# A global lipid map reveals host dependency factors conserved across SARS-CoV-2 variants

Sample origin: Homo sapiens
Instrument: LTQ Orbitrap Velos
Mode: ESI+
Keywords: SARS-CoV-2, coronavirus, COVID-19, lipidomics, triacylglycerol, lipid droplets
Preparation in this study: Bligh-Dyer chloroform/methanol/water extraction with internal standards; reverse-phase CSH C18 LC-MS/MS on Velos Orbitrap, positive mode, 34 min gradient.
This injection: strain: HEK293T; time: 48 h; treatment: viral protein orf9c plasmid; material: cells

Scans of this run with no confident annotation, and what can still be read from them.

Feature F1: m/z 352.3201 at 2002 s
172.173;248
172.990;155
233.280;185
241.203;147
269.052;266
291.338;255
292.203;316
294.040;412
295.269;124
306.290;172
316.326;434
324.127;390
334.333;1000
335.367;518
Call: The ion is C20H43NNaO2+. Another ion of the same compound would help confirm this. Some main peaks are unassigned, so the spectrum may be mixed.

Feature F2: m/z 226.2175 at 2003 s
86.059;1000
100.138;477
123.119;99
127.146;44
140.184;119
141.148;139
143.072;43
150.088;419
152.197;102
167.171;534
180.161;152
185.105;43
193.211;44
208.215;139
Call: Best ion formula, uncertain: C14H28NO+. This scan alone may not settle the call. Some main peaks are unassigned, so the spectrum may be mixed.

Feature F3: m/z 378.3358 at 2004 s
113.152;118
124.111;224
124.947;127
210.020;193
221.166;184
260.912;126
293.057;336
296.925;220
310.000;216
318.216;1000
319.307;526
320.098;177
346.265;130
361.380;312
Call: Best ion formula, uncertain: C22H45NNaO2+. Another ion of the same compound would help confirm this. Some main peaks are unassigned, so the spectrum may be mixed.

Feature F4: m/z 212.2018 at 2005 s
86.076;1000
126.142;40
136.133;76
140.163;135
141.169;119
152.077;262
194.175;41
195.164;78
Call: The ion is C13H26NO+. This scan alone may not settle the call. Some main peaks are unassigned, so the spectrum may be mixed.

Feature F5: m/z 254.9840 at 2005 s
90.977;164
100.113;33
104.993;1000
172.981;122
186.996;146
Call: Probably not a sample metabolite as such: salt cluster ion, C5H7O6Na4+. (p = 0.97)

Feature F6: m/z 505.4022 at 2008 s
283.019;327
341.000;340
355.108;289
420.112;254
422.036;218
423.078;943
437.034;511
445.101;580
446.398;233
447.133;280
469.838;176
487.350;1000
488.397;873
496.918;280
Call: Best ion formula, uncertain: C30H53N2O4+. This scan alone may not settle the call. Some main peaks are unassigned, so the spectrum may be mixed.

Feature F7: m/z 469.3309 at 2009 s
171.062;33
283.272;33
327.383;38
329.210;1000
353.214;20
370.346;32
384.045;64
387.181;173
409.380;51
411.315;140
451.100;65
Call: Best ion formula, uncertain: C28H46NaO4+. (p = 0.68).
Fragment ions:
  329.210 C19H30NaO3+

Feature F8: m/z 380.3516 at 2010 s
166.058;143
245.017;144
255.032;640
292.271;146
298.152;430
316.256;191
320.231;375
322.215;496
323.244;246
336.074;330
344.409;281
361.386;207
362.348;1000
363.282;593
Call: Best ion formula, uncertain: C22H47NNaO2+. Another ion of the same compound would help confirm this. Some main peaks are unassigned, so the spectrum may be mixed.

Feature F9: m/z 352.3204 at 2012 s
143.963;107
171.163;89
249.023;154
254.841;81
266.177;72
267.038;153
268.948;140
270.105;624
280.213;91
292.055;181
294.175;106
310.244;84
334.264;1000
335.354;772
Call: Best ion formula, uncertain: C20H43NNaO2+. Another ion of the same compound would help confirm this. Some main peaks are unassigned, so the spectrum may be mixed.

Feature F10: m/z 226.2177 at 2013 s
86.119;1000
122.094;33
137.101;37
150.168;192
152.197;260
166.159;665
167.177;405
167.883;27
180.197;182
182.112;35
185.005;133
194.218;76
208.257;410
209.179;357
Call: Best ion formula, uncertain: C14H28NO+. This scan alone may not settle the call. Some main peaks are unassigned, so the spectrum may be mixed.

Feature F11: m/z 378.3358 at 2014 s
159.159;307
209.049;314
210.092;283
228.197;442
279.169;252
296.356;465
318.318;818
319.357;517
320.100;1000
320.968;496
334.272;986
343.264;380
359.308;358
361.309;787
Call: Best ion formula, uncertain: C22H45NNaO2+. Another ion of the same compound would help confirm this. Some main peaks are unassigned, so the spectrum may be mixed.

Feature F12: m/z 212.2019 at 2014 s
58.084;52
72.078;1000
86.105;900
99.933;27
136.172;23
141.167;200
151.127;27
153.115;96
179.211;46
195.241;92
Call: Best ion formula, uncertain: C13H26NO+. This scan alone may not settle the call. Some main peaks are unassigned, so the spectrum may be mixed.

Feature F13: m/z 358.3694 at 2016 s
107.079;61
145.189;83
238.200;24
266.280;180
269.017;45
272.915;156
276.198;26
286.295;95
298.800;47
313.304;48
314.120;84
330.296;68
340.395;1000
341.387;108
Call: Best ion formula, uncertain: C22H48NO2+.

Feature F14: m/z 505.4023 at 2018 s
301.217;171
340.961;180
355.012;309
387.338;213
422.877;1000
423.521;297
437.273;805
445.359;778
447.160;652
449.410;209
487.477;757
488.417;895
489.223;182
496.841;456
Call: Best ion formula, uncertain: C30H53N2O4+. This scan alone may not settle the call. Some main peaks are unassigned, so the spectrum may be mixed.

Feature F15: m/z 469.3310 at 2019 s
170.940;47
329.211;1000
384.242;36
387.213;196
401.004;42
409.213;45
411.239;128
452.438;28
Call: Best ion formula, uncertain: C28H46NaO4+. This scan alone may not settle the call. (p = 0.75).
Fragment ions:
  329.211 C19H30NaO3+

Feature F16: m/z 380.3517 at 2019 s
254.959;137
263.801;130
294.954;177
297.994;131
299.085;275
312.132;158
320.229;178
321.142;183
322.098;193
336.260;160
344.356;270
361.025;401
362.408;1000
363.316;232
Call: Best ion formula, uncertain: C22H47NNaO2+. Another ion of the same compound would help confirm this. Some main peaks are unassigned, so the spectrum may be mixed.

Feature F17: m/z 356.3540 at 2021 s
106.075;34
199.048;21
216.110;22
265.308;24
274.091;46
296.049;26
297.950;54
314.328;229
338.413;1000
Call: Best ion formula, uncertain: C22H46NO2+. Some main peaks are unassigned, so the spectrum may be mixed.

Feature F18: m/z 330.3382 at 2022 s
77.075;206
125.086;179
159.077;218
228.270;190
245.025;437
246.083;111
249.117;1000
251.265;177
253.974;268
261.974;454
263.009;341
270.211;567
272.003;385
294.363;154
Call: Best ion formula, uncertain: C20H44NO2+. Some main peaks are unassigned, so the spectrum may be mixed.

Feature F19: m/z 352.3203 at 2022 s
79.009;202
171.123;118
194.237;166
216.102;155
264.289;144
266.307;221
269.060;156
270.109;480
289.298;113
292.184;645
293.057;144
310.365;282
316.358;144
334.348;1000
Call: The ion is C20H43NNaO2+. Another ion of the same compound would help confirm this. Some main peaks are unassigned, so the spectrum may be mixed.

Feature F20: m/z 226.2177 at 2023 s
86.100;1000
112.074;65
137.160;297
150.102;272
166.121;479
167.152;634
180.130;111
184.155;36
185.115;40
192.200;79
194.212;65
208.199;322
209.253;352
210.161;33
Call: Best ion formula, uncertain: C14H28NO+. This scan alone may not settle the call. Some main peaks are unassigned, so the spectrum may be mixed.

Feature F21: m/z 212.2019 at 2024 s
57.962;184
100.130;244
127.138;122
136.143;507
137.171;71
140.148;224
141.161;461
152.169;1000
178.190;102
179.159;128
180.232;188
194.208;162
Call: Best ion formula, uncertain: C13H26NO+. This scan alone may not settle the call. Some main peaks are unassigned, so the spectrum may be mixed.

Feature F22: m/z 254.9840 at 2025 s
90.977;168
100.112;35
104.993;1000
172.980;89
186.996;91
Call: Probably not a sample metabolite as such: salt cluster ion, C5H7O6Na4+. (p = 0.97)

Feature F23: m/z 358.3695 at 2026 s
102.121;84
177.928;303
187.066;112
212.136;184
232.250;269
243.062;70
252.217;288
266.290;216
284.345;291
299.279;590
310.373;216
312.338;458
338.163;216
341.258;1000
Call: Best ion formula, uncertain: C22H48NO2+.

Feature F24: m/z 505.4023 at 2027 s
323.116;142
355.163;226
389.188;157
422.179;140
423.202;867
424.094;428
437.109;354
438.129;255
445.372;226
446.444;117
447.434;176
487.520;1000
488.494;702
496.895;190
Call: Best ion formula, uncertain: C30H53N2O4+. This scan alone may not settle the call. Some main peaks are unassigned, so the spectrum may be mixed.

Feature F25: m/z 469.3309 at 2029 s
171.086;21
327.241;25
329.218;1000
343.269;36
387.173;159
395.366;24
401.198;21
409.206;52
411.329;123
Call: Best ion formula, uncertain: C28H46NaO4+. This scan alone may not settle the call. Some main peaks are unassigned, so the spectrum may be mixed.

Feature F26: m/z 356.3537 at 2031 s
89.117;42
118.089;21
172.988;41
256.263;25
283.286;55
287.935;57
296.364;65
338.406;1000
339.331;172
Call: Best ion formula, uncertain: C22H46NO2+. Some main peaks are unassigned, so the spectrum may be mixed.

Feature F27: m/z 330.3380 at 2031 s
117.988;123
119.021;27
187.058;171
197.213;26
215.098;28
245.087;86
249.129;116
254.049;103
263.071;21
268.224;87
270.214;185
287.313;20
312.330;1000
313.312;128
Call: Best ion formula, uncertain: C20H44NO2+.

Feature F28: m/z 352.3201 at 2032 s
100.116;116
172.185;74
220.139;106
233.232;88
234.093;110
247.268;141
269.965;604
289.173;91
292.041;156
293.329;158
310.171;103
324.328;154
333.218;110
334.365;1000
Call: Best ion formula, uncertain: C20H43NNaO2+. Another ion of the same compound would help confirm this. Some main peaks are unassigned, so the spectrum may be mixed.

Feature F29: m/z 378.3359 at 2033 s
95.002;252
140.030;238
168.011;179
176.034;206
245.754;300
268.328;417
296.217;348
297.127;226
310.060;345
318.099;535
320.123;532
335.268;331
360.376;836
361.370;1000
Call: The ion is C22H45NNaO2+. Another ion of the same compound would help confirm this. Some main peaks are unassigned, so the spectrum may be mixed.
